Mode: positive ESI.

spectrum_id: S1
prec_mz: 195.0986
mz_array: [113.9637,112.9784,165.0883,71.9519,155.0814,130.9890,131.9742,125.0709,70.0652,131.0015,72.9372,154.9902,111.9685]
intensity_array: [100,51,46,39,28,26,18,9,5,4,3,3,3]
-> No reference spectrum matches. No confident formula. Mass differences fit CH2O to 165.0883. Small ions: 155.0814 C7H11N2O2+, 125.0709 C6H9N2O+, 70.0652 C4H8N+. Elutes at 6.3 min.

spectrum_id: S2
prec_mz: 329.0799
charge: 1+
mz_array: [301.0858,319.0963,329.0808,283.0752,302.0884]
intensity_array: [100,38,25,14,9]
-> Ion formula probably C21H13O4+. (p = 0.63). Elutes at 6.6 min.
Peaks: 329.0808: C21H13O4+ precursor; 301.0858: C20H13O3+; 283.0752: C20H11O2+

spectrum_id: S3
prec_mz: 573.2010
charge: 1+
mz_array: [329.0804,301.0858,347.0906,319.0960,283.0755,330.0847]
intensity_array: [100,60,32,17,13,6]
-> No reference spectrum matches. Ranked ion formulas (unconfirmed): C35H29N2O6+ (80% of fragment height). If right, neutral C35H28N2O6, [M+H]+. Under C35H29N2O6+: peaks explained: 347.0906 C21H15O5+, 329.0804 C21H13O4+, 319.0960 C20H15O4+, 301.0858 C20H13O3+, 283.0755 C20H11O2+. Elutes at 6.6 min.

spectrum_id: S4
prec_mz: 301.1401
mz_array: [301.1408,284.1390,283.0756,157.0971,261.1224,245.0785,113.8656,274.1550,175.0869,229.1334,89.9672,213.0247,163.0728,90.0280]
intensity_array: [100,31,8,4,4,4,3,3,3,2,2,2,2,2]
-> Ion formula probably C16H22NaO4+. A better scan would help confirm this. (p = 0.67). Elutes at 6.6 min.
Peaks: 301.1408: C16H22NaO4+ precursor; 284.1390: C16H21NaO3+•; 245.0785: C12H14NaO4+; 163.0728: C8H12NaO2+

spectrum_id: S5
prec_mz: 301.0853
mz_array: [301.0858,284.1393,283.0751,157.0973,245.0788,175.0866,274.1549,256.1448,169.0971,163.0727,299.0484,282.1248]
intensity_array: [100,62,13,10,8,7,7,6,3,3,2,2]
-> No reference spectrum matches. No confident formula. Mass differences fit H2O to 283.0751. Small ions: 157.0973 C7H13N2O2+. Elutes at 6.7 min.

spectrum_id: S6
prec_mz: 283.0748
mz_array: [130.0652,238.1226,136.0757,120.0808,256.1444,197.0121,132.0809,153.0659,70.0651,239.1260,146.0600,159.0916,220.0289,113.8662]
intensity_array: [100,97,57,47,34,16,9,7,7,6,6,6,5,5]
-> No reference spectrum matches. No confident formula. Small ions: 159.0916 C10H11N2+, 153.0659 C7H9N2O2+, 136.0757 C8H10NO+, 132.0809 C9H10N+, 130.0652 C9H8N+, 120.0808 C8H10N+, 70.0651 C4H8N+. Elutes at 6.7 min.

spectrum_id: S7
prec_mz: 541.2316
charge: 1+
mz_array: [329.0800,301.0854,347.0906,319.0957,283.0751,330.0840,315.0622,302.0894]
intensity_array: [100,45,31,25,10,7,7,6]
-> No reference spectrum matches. Ranked ion formulas (unconfirmed): C32H33N2O6+ (75% of fragment height). Elutes at 6.7 min.

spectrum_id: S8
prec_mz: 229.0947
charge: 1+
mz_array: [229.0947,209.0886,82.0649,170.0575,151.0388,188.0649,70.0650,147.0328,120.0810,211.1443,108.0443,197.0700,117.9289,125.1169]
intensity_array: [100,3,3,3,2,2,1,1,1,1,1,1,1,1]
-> Ion formula probably C11H14N2NaO2+. Another ion of the same compound would help confirm this. (p = 0.89). Elutes at 6.7 min.
Peaks: 229.0947: C11H14N2NaO2+ precursor; 170.0575: C9H9NNaO+; 120.0810: C8H10N+; 108.0443: C6H6NO+; 82.0649: C5H8N+; 70.0650: C4H8N+

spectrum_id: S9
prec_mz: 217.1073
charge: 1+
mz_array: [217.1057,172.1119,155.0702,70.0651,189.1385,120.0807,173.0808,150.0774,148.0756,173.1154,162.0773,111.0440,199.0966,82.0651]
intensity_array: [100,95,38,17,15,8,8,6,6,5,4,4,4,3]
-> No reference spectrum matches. No confident formula. Small ions: 173.0808 C8H13O4+, 155.0702 C8H11O3+, 150.0774 C6H8N5+, 120.0807 C8H10N+, 70.0651 C4H8N+. Elutes at 6.8 min.

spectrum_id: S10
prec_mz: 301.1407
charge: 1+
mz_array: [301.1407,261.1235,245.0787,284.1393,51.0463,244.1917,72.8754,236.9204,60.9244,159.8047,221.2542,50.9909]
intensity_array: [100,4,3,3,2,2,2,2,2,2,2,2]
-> Ion C16H22NaO4+, likely [M+Na]+ of C16H22O4; structure open. Elutes at 7.0 min.

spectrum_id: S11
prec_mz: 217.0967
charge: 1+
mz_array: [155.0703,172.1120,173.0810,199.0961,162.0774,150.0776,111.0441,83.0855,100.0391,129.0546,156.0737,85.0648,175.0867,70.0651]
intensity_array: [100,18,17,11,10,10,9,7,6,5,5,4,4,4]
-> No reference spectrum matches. No confident formula. Small ions: 162.0774 C7H8N5+, 150.0776 C6H8N5+, 111.0441 C6H7O2+, 83.0855 C6H11+. Elutes at 7.1 min.

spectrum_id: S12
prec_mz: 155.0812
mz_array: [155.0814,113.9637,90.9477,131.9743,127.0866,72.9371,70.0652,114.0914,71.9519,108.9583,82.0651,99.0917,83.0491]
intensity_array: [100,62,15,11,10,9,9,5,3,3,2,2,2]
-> The ion is C7H11N2O2+. Elutes at 7.7 min.

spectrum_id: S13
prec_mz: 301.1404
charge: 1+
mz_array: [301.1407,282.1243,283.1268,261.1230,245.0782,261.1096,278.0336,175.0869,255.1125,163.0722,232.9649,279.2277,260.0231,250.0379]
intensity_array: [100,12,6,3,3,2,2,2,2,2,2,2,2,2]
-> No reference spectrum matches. No confident formula. Mass differences fit C4H8 to 245.0782. Elutes at 7.7 min.

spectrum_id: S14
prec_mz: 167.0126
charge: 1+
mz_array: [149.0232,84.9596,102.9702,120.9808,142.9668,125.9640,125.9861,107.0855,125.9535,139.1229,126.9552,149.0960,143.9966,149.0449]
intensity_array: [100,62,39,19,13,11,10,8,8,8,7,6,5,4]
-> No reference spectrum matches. No confident formula. Elutes at 7.9 min.

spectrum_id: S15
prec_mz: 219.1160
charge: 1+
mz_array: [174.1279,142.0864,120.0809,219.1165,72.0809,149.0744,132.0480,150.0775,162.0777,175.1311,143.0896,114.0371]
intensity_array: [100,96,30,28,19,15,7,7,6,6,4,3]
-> Ion formula probably C9H19N2O2S+. The call may need more than this one scan. (p = 0.83). Elutes at 8.2 min.
Peaks: 219.1165: C9H19N2O2S+ precursor; 149.0744: C5H13N2OS+; 142.0864: C7H12NO2+; 132.0480: C5H10NOS+; 120.0809: C8H10N+; 72.0809: C4H10N+
Structure candidates for C9H18N2O2S [M+H]+, most likely first: CC(C)C(=O)NCCC(=O)NCCS (in silico) 11%; N-[3-oxo-3-(2-sulfanylethylamino)propyl]butanamide, CCCC(=O)NCCC(=O)NCCS 6%; none of these 83%

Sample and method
Species: Micromonospora chokoriensis
Instrument: Q Exactive
Method: Q Exactive
Extract: Bligh and Dyer extraction, lower layer, methanol reconstituted
Medium: A1 agar
Study: Micromonospora DesFerrioxamines
